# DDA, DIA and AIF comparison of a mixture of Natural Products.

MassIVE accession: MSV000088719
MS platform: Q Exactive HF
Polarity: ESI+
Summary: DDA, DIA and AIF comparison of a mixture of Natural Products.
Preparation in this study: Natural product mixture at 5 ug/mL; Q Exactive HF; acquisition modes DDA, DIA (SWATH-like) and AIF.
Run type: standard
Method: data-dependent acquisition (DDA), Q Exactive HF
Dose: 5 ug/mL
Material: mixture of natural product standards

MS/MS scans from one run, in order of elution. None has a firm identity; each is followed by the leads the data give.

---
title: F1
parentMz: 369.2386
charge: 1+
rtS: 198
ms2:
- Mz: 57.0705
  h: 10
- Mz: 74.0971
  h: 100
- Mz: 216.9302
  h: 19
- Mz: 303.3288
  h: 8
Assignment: Best ion formula, uncertain: C19H33N2O5+. This scan alone may not settle the call. Estimated probability 0.69.
Peaks: 74.0971 C4H12N+ | 57.0705 C4H9+
Chance of each structure for C19H29NO5 [M+NH4]+: dipivefrin, CNCC(O)c1ccc(OC(=O)C(C)(C)C)c(OC(=O)C(C)(C)C)c1 (30%) | other (70%)

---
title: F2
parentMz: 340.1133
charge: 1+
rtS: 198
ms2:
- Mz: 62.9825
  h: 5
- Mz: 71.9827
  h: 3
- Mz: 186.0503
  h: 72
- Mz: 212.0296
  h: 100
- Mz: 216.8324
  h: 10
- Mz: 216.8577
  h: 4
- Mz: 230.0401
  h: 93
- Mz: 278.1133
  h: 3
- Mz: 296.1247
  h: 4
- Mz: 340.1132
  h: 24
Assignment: Ranked ion formulas (unconfirmed): C10H24NNaO8P+ 0.46; C17H23ClNO2S+ 0.19; C16H23NO3PS+ 0.09. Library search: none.

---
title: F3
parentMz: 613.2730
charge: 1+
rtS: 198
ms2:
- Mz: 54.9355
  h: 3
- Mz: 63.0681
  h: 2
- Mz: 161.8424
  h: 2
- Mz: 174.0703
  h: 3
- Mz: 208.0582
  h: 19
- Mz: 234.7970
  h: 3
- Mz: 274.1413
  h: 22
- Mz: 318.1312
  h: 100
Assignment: Best ion formula, uncertain: C30H42N2NaO10+. Class: Carboxylic acids and derivatives. Estimated probability 0.83.
Peaks: 318.1312 C15H21NNaO5+ | 274.1413 C14H21NNaO3+ | 208.0582 C8H11NNaO4+

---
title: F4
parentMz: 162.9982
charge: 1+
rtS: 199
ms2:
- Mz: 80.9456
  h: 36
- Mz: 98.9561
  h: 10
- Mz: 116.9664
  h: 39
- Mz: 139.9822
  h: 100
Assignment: Reads as inorganic or metal-containing ion. Estimated probability 0.80.

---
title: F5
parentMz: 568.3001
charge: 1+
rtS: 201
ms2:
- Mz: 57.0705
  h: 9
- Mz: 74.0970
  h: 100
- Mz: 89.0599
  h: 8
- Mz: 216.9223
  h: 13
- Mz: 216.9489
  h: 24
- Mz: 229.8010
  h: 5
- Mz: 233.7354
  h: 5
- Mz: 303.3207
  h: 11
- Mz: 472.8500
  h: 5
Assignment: Fragments with one fitting formula: 89.0599 C4H9O2+, 74.0970 C4H12N+. No confident formula. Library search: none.

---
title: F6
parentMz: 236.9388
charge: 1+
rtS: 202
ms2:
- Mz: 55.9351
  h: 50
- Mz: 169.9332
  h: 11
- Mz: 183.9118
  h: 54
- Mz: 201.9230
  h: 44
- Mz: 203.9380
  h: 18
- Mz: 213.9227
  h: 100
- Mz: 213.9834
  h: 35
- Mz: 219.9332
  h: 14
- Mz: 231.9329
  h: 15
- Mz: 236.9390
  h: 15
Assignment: Reads as inorganic or metal-containing ion. Estimated probability 0.80.

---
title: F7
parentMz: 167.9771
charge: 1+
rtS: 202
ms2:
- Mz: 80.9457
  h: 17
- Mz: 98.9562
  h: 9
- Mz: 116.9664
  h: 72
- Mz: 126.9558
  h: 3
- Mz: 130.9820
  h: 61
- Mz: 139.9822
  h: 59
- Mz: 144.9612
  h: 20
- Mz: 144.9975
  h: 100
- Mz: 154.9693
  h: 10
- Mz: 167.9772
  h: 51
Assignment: Reads as inorganic or metal-containing ion. Estimated probability 0.80.

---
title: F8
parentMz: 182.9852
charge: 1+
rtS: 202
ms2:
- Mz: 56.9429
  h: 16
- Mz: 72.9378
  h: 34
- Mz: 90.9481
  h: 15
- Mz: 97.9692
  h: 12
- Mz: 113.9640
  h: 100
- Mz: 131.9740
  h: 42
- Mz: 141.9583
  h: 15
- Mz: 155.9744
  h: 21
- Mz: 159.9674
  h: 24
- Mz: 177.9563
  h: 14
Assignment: Reads as inorganic or metal-containing ion. Estimated probability 0.80.

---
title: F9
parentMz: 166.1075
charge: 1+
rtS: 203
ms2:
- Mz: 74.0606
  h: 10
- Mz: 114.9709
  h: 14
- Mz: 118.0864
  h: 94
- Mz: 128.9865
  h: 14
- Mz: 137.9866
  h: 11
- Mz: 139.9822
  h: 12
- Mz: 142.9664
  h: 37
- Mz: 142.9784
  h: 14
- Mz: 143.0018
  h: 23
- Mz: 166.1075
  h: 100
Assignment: Composition C6H16NO4+; not identified further.

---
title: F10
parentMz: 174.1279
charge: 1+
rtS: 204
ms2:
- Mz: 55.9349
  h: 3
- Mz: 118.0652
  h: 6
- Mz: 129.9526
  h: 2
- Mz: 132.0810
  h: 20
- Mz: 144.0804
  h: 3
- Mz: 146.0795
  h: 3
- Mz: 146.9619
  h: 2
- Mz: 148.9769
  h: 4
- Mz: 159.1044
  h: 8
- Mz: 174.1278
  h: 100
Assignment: [M+H]+ of C12H15N, probably 2,2,4-Trimethyl-1,2-dihydroquinoline, CC1=CC(C)(C)Nc2ccccc21. Class: Quinolines and derivatives. Estimated probability 0.87.
Peaks: 174.1278 C12H16N+ precursor | 159.1044 C11H13N+• | 144.0804 C10H10N+ loss of C2H6 | 132.0810 C9H10N+ loss of C3H6 | 118.0652 C8H8N+ loss of C4H8
Chance of each structure for C12H15N [M+H]+: 2,2,4-Trimethyl-1,2-dihydroquinoline, CC1=CC(C)(C)Nc2ccccc21 (87%) | other (13%)

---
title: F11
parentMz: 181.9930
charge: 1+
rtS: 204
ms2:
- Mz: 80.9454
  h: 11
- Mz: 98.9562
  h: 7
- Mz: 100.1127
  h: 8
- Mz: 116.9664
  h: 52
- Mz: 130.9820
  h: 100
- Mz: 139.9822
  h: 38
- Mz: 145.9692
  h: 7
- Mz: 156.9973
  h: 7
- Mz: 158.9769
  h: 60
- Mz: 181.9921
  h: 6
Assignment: Reads as inorganic or metal-containing ion. Estimated probability 0.80.

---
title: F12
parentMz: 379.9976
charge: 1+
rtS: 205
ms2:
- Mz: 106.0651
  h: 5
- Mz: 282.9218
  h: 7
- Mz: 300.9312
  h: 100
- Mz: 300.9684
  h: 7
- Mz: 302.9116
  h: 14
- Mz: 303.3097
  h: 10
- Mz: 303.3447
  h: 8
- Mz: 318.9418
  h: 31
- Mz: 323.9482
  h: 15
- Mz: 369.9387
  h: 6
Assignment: Reads as inorganic or metal-containing ion. Estimated probability 0.80.

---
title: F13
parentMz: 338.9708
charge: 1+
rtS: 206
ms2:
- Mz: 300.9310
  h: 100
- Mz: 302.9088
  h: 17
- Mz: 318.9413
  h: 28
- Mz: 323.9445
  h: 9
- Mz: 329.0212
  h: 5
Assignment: Reads as inorganic or metal-containing ion. Estimated probability 0.80.

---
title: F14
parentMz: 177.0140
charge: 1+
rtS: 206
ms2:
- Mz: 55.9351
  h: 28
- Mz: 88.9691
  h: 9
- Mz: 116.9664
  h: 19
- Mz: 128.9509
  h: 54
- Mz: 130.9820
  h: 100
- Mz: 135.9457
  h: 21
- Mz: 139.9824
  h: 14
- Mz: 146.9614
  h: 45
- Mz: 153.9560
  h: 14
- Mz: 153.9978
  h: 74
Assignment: Reads as inorganic or metal-containing ion. Estimated probability 0.80.

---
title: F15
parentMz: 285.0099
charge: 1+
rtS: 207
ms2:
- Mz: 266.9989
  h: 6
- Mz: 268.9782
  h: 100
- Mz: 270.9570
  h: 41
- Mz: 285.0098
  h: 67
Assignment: Reads as inorganic or metal-containing ion. Estimated probability 0.80.

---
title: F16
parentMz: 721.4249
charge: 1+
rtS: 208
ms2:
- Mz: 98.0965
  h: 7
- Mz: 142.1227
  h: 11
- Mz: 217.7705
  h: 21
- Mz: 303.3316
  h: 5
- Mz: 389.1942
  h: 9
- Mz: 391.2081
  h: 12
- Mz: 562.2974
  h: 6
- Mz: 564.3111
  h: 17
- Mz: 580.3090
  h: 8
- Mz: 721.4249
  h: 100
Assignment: Composition C36H62N2NaO11+; not identified further.

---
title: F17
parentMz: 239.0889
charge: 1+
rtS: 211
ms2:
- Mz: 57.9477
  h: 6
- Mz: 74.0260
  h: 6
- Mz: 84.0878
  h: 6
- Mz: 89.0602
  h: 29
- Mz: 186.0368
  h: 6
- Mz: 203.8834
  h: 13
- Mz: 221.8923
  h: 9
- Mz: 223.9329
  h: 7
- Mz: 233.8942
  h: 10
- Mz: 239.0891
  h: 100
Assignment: Composition C10H16NaO5+; not identified further. This ion alone may not settle the call.

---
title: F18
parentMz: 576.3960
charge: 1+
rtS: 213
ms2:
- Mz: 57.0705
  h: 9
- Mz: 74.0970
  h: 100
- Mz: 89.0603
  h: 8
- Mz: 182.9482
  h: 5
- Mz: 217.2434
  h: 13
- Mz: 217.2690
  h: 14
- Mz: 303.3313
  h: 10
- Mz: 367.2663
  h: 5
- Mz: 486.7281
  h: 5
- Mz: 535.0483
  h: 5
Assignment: Fragments with one fitting formula: 89.0603 C4H9O2+, 74.0970 C4H12N+, 57.0705 C4H9+. No confident formula. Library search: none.

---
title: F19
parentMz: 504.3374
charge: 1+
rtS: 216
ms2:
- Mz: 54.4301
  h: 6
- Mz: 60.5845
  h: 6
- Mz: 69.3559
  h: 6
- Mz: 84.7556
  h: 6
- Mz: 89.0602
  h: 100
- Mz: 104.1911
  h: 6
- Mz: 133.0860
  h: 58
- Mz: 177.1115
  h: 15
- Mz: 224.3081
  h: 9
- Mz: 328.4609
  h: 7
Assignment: [M+NH4]+ of C22H46O11; best candidate, uncertain: CCOCCOCCOCCOCCOCCOCCOCCOCCOCCOCCO. Estimated probability 0.63.
Peaks: 177.1115 C8H17O4+ | 133.0860 C6H13O3+ | 89.0602 C4H9O2+
Chance of each structure for C22H46O11 [M+NH4]+: CCOCCOCCOCCOCCOCCOCCOCCOCCOCCOCCO (63%) | OCCOCCOCCOCCOCCCCOCCOCCOCCOCCOCCO (3%) | other (34%)

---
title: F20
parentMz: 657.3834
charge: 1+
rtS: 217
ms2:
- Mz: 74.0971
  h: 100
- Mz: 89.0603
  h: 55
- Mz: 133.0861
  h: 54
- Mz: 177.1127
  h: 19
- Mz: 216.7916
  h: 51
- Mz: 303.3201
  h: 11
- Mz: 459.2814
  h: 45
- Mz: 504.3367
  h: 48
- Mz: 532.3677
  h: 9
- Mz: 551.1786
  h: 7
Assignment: Fragments with one fitting formula: 133.0861 C6H13O3+, 89.0603 C4H9O2+, 74.0971 C4H12N+. Often a marker: 133.0861 (polyethylene glycol unit), 89.0603 (polyethylene glycol unit); isomers are possible. No confident formula. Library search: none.

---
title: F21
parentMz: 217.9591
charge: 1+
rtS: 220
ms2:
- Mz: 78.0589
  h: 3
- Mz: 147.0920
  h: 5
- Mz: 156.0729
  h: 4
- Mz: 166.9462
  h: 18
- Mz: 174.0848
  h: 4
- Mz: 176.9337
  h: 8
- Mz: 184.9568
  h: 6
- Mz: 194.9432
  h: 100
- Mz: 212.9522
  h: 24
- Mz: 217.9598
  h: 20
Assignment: Reads as inorganic or metal-containing ion. Estimated probability 0.80.

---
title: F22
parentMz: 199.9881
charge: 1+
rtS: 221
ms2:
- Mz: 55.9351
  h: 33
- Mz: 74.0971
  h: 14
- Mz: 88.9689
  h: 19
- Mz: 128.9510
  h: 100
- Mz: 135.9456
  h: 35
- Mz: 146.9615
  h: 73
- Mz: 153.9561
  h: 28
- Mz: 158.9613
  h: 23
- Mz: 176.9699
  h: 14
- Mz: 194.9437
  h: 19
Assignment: Reads as inorganic or metal-containing ion. Estimated probability 0.80.

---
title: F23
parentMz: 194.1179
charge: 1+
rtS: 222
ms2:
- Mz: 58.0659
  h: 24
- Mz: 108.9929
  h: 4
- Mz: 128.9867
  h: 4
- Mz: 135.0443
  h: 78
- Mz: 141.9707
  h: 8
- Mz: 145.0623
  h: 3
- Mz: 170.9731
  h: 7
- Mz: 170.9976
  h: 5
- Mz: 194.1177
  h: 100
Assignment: [M]+ of C11H16NO2; best candidate, uncertain: (4-carboxyphenyl)methyl-trimethylazanium, C[N+](C)(C)Cc1ccc(C(=O)O)cc1. Estimated probability 0.56.
Peaks: 194.1177 C11H16NO2+ precursor | 135.0443 C8H7O2+ loss of C3H9N | 58.0659 C3H8N+ loss of C8H8O2
Chance of each structure for C11H16NO2 [M]+: (4-carboxyphenyl)methyl-trimethylazanium, C[N+](C)(C)Cc1ccc(C(=O)O)cc1 (56%) | (3-carboxyphenyl)methyl-trimethylazanium, C[N+](C)(C)Cc1cccc(C(=O)O)c1 (6%) | other (38%)

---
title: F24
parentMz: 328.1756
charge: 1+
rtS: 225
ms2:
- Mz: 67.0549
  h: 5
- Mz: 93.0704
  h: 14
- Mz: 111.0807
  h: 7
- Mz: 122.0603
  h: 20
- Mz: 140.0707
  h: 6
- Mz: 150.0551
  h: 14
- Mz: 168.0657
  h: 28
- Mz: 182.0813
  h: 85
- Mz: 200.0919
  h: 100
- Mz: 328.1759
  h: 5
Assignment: [M+H]+ of C16H25NO6; best candidate, uncertain: COC(=O)C1(C(O)C2C=CCCC2)NC(=O)C(CCO)C1(C)O. Estimated probability 0.53.
Peaks: 328.1759 C16H26NO6+ precursor | 200.0919 C9H14NO4+ loss of C7H12O2 | 182.0813 C9H12NO3+ loss of C7H14O3 | 168.0657 C8H10NO3+ loss of C8H16O3 | 150.0551 C8H8NO2+ loss of C8H18O4 | 140.0707 C7H10NO2+ loss of C9H16O4 | 122.0603 C7H8NO+ | 111.0807 C7H11O+ | 93.0704 C7H9+ | 67.0549 C5H7+
Chance of each structure for C16H25NO6 [M+H]+: COC(=O)C1(C(O)C2C=CCCC2)NC(=O)C(CCO)C1(C)O (53%) | other (47%)

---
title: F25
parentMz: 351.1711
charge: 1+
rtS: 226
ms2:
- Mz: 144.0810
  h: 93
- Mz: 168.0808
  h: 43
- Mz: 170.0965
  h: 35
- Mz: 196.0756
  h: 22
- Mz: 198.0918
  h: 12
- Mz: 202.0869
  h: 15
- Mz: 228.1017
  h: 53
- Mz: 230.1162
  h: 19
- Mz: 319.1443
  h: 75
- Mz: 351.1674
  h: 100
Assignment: Precursor loses CH4O to 319.1443. Fragments with one fitting formula: 170.0965 C12H12N+, 144.0810 C10H10N+. Ranked ion formulas (unconfirmed): C21H23N2O3+ 0.26. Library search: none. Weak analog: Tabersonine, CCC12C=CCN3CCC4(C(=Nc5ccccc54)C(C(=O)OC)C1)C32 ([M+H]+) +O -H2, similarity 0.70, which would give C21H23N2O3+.

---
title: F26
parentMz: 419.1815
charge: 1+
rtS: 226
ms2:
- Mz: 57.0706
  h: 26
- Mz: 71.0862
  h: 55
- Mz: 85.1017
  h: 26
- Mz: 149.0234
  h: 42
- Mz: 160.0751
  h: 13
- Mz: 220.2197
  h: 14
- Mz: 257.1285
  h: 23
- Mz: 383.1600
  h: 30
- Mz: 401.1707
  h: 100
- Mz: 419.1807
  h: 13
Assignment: Composition C21H27N2O7+; not identified further. This scan alone may not settle the call. Estimated probability 0.91.
Peaks: 419.1807 C21H27N2O7+ precursor | 401.1707 C21H25N2O6+ loss of H2O | 383.1600 C21H23N2O5+ loss of 2 H2O | 257.1285 C15H17N2O2+ loss of C6H10O5 | 160.0751 C10H10NO+ | 149.0234 C8H5O3+ | 85.1017 C6H13+ | 71.0862 C5H11+ | 57.0706 C4H9+

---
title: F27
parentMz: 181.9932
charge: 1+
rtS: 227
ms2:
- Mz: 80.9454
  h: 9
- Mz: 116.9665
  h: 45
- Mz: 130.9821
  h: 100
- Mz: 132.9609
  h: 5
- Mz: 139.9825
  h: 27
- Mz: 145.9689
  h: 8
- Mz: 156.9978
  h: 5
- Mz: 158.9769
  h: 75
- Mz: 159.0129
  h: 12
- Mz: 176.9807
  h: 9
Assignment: Reads as inorganic or metal-containing ion. Estimated probability 0.80.

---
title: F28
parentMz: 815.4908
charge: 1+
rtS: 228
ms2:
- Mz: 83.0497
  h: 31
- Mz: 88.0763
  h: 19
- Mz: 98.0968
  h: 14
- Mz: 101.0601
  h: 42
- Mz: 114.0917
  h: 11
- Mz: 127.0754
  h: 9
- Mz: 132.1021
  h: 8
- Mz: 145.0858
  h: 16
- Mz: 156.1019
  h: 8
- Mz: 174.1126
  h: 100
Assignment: [M+H]+ of C41H70N2O14; best candidate, uncertain: COC1C(O)CC(=O)OC(C)CC=CC=CC(OC2CCC(N)C(C)O2)C(C)CC(CC=O)C1OC1OC(C)C(OC2CC(C)(O)C(O)C(C)O2)C(N(C)C)C1O. Estimated probability 0.60.
Peaks: 174.1126 C8H16NO3+ | 156.1019 C8H14NO2+ | 145.0858 C7H13O3+ | 132.1021 C6H14NO2+ | 127.0754 C7H11O2+ | 114.0917 C6H12NO+ | 101.0601 C5H9O2+ | 98.0968 C6H12N+ | 88.0763 C4H10NO+ | 83.0497 C5H7O+
Chance of each structure for C41H70N2O14 [M+H]+: COC1C(O)CC(=O)OC(C)CC=CC=CC(OC2CCC(N)C(C)O2)C(C)CC(CC=O)C1OC1OC(C)C(OC2CC(C)(O)C(O)C(C)O2)C(N(C)C)C1O (60%) | other (40%)

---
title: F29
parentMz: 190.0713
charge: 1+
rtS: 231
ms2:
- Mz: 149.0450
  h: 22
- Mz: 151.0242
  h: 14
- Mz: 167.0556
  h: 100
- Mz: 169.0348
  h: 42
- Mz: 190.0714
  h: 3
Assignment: Reads as siloxane background ion. Estimated probability 0.95.

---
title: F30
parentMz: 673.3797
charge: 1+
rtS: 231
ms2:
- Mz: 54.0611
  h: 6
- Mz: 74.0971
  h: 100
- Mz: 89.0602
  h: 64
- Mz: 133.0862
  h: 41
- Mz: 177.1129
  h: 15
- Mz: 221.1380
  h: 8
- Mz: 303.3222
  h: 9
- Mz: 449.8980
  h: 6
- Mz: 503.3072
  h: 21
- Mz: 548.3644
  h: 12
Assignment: Fragments with one fitting formula: 133.0862 C6H13O3+, 89.0602 C4H9O2+. Often a marker: 133.0862 (polyethylene glycol unit), 89.0602 (polyethylene glycol unit); isomers are possible. No confident formula. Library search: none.

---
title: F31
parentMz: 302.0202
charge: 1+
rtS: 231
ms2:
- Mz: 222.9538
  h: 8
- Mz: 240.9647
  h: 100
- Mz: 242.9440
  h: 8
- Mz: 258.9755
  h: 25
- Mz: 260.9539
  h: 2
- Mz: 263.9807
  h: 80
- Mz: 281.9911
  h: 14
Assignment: Reads as inorganic or metal-containing ion. Estimated probability 0.80.

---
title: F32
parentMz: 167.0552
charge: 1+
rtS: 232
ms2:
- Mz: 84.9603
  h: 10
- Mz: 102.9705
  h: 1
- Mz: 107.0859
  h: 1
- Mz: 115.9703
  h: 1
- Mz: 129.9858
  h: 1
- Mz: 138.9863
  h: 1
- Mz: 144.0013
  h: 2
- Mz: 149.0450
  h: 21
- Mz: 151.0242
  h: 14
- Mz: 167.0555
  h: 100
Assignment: Best ion formula, uncertain: C5H11O6+. This spectrum alone may not be enough to confirm it. Estimated probability 0.70.
Peaks: 167.0555 C5H11O6+ precursor | 151.0242 C4H7O6+ loss of CH4 | 149.0450 C5H9O5+ loss of H2O
Chance of each structure for C5H10O6 [M+H]+: Xylonic acid, O=C(O)C(O)C(O)C(O)CO (21%) | Xylan,Birch, OC1OC(O)C(O)C(O)C1O (4%) | other (75%)

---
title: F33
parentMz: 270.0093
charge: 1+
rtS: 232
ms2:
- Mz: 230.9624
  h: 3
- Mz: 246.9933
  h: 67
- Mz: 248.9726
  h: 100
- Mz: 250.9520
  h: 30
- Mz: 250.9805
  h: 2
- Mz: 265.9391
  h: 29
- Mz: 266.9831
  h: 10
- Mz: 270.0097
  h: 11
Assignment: Reads as inorganic or metal-containing ion. Estimated probability 0.80.

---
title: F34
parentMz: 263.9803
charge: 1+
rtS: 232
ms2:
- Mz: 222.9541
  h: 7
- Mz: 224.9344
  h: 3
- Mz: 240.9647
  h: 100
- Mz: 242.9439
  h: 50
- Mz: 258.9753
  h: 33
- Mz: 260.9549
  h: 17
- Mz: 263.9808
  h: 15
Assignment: Reads as inorganic or metal-containing ion. Estimated probability 0.80.
